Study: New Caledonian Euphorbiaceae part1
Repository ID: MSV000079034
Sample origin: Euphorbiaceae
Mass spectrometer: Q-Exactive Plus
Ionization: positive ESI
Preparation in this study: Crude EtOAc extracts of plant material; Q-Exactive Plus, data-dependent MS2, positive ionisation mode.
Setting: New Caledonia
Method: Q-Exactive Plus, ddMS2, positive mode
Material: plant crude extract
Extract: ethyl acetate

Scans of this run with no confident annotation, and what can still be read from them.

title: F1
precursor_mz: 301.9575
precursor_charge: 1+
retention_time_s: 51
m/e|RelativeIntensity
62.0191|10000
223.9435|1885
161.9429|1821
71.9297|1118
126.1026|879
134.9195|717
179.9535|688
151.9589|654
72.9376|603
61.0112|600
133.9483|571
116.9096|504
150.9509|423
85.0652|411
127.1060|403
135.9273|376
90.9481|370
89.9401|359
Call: Reads as inorganic or metal-containing ion. (p = 0.80)

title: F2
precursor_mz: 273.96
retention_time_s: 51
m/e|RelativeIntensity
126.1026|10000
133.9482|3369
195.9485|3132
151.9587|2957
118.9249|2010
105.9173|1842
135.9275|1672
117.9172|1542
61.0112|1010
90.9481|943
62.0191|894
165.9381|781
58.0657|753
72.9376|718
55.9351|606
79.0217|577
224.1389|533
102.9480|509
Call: Reads as inorganic or metal-containing ion. (p = 0.80)

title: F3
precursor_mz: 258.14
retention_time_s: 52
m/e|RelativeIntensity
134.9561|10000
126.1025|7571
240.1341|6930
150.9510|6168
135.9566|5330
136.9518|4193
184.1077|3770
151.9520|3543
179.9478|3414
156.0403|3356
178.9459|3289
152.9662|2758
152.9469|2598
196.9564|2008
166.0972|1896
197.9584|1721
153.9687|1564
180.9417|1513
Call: Fragments with one fitting formula: 166.0972 C8H12N3O+. Formula: undetermined. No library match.
